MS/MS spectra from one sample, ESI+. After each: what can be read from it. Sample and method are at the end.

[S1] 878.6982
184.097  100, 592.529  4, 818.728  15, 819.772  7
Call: Likely the lipid PC O-44:5 (C52H96NO7P, [M+H]+). This scan alone may not settle the call. (p = 0.73). Elutes at 24.0 min.
Peak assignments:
184.097 = C9H14NO3+

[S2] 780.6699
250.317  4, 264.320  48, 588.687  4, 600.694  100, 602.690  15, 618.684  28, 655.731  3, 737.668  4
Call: Composition C47H90NO7+; not identified further. This scan alone may not settle the call. Some main peaks are unassigned, so the spectrum may be mixed. Elutes at 24.0 min.

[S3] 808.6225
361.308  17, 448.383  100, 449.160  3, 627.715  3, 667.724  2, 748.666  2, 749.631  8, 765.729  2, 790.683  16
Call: Composition C47H87NO7P+; not identified further. This scan alone may not settle the call. (p = 0.97). Elutes at 24.2 min.
Peak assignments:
361.308 = C24H41O2+

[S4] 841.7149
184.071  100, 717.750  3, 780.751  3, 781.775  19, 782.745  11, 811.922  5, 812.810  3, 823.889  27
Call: Tentative composition C49H98N2O6P+. This scan alone may not settle the call. Elutes at 24.2 min.

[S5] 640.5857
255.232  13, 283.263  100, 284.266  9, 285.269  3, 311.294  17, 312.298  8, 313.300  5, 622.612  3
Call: Tentative composition C39H78NO5+. Elutes at 24.3 min.
Peak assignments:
311.294 = C20H39O2+
283.263 = C18H35O2+
255.232 = C16H31O2+

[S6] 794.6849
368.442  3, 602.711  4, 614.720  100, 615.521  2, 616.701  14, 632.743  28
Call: Composition C48H92NO7+; not identified further. This scan alone may not settle the call. Some main peaks are unassigned, so the spectrum may be mixed. Elutes at 24.4 min.

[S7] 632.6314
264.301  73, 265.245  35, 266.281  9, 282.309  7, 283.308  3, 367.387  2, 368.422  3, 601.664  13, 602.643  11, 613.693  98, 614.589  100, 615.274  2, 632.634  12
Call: Composition C42H82NO2+; not identified further. This scan alone may not settle the call. Some main peaks are unassigned, so the spectrum may be mixed. Elutes at 24.5 min.

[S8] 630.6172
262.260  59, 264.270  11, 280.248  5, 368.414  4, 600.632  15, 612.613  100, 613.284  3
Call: Tentative composition C42H80NO2+. This scan alone may not settle the call. Elutes at 24.6 min.

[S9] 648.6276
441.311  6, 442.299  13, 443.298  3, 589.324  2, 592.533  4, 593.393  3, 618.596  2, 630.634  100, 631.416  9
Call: Composition C42H82NO3+; not identified further. This scan alone may not settle the call. Elutes at 24.6 min.

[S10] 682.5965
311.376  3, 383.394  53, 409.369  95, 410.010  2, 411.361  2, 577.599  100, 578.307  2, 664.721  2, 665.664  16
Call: Tentative composition C41H80NO6+. Elutes at 24.8 min.

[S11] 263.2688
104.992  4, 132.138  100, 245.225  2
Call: Tentative composition C14H35N2O2+. (p = 0.74). Elutes at 24.8 min.
Peak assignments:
132.138 = C7H18NO+

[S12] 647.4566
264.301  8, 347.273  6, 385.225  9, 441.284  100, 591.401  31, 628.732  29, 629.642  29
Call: Tentative composition C42H64O3P+. Elutes at 24.8 min.

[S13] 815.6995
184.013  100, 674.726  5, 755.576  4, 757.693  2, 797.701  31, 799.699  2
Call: Likely the lipid SM 42:1;O2 (C47H95N2O6P, [M+H]+). (p = 0.79). Elutes at 24.9 min.

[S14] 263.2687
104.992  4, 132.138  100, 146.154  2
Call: Tentative composition C14H35N2O2+. (p = 0.74). Elutes at 25.0 min.
Peak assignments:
132.138 = C7H18NO+

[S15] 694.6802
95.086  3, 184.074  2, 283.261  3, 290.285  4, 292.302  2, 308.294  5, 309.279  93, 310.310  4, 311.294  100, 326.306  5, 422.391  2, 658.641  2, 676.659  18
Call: Tentative formulas, best first: C43H88N3O3+ (score 0.51, explains 68%). Top candidate: [M+H]+ of C43H87N3O3. Assuming C43H88N3O3+: peaks explained: 326.306 C20H40NO2+, 311.294 C20H39O2+, 309.279 C20H37O2+, 308.294 C20H38NO+, 290.285 C20H36N+. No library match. Elutes at 25.0 min.

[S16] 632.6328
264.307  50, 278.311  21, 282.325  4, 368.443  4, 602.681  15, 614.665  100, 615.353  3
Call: Composition C42H82NO2+; not identified further. This scan alone may not settle the call. Some main peaks are unassigned, so the spectrum may be mixed. Elutes at 25.2 min.

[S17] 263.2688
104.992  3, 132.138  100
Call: Tentative composition C14H35N2O2+. (p = 0.74). Elutes at 25.3 min.
Peak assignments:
132.138 = C7H18NO+

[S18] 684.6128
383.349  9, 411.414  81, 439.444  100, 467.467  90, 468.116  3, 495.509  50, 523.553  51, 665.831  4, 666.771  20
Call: Composition C41H82NO6+; not identified further. This scan alone may not settle the call. Some main peaks are unassigned, so the spectrum may be mixed. Elutes at 25.3 min.

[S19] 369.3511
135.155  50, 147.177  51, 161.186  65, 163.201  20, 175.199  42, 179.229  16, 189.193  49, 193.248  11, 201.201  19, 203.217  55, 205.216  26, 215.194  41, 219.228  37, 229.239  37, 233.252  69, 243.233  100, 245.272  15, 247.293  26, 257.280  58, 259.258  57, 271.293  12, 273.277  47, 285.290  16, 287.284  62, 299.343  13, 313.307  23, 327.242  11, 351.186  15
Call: Composition C27H45+; not identified further. This scan alone may not settle the call. Some main peaks are unassigned, so the spectrum may be mixed. Elutes at 25.3 min.

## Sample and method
Instrument: LTQ Velos ETD
Run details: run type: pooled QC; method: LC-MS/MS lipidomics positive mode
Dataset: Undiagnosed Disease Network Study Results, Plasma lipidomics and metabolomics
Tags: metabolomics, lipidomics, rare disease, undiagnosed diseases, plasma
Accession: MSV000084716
